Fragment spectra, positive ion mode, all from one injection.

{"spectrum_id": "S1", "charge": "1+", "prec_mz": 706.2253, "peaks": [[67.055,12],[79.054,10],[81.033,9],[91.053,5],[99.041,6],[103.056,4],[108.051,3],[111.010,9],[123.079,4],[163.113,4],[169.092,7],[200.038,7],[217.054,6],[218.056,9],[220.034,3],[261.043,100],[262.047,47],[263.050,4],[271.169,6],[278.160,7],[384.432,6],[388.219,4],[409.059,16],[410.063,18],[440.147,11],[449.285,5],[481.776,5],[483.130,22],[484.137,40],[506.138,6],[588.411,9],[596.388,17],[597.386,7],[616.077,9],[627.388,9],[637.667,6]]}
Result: No annotation. It comes off at 12.6 min.

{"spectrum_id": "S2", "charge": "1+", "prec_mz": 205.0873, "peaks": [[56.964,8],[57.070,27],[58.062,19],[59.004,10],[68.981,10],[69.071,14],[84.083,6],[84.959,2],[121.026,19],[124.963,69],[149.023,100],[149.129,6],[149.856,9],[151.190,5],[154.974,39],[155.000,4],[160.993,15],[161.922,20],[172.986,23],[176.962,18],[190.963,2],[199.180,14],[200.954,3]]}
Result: Ion formula probably C12H13O3+. Some main peaks are unassigned, so the spectrum may be mixed. It comes off at 12.6 min.

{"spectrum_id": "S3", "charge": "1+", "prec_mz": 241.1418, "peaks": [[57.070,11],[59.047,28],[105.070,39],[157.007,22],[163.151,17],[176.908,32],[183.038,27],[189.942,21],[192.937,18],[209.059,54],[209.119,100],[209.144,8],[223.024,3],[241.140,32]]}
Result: Unassigned. It comes off at 12.6 min.

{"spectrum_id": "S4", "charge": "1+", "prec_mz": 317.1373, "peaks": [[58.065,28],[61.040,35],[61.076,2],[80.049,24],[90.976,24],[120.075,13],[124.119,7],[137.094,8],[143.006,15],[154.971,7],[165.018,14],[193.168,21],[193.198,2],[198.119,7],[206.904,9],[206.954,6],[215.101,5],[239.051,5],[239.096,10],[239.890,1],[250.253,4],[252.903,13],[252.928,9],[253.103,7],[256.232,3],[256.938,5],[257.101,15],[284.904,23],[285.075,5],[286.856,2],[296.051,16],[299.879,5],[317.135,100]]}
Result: No confident match or formula. It comes off at 12.7 min.

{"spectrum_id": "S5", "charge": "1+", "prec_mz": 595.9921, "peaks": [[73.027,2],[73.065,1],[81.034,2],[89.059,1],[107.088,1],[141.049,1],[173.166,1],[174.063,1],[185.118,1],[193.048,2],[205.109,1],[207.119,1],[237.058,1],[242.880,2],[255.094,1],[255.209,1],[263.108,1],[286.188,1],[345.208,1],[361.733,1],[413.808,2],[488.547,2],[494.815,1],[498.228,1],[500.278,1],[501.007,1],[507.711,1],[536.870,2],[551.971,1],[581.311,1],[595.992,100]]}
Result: No annotation. It comes off at 12.7 min.

{"spectrum_id": "S6", "charge": "1+", "prec_mz": 183.1173, "peaks": [[55.054,4,"C4H7+ (loss of C10H8)"],[56.966,12],[57.034,3],[67.054,21,"C5H7+ (loss of C9H8)"],[68.984,8],[69.034,5],[91.053,7],[109.101,7],[117.068,7],[118.924,8],[127.051,7],[129.000,7],[129.070,87,"C10H9+ (loss of C4H6)"],[134.998,5],[136.930,15],[138.991,3],[141.070,100,"C11H9+ (loss of C3H6)"],[142.073,8],[150.912,5],[150.962,3],[150.988,6],[155.084,27],[165.091,3],[168.091,17],[183.118,14,"precursor"]]}
Result: Ion formula probably C14H15+. The call may need more than this one scan. It comes off at 12.7 min.

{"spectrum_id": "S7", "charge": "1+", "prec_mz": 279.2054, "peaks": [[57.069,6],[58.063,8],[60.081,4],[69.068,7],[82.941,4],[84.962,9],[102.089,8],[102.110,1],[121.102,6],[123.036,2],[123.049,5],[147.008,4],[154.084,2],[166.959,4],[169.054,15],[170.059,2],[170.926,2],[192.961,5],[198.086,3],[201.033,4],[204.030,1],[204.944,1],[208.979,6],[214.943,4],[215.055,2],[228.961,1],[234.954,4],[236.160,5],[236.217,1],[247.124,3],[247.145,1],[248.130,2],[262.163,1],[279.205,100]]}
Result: Unknown. It comes off at 12.8 min.

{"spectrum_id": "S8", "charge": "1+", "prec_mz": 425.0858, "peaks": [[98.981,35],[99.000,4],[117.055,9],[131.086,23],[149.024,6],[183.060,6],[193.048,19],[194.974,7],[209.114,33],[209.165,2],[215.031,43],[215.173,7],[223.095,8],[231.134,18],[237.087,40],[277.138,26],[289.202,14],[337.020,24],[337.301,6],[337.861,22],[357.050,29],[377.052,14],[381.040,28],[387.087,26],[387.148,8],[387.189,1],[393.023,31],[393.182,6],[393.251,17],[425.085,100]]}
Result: Ion formula C20H18NaO9+; adduct and structure open. Another ion of the same compound would help confirm this. It comes off at 12.8 min.

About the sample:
Organism: Mus musculus
Mass spectrometer: 6545 Q-TOF LC/MS
Material: bronchoalveolar lavage fluid
Treatment: ARDS, sham treatment
Extract: chloroform-methanol-water (1:3:1)
Latitude and longitude as deposited: 40.00 N, 83.02 W
Health: ARDS
Project: Untargeted metabolomics of mice BALF (treatment of ARDS with EVs) (POS mode 1E4 1E3)
Accession: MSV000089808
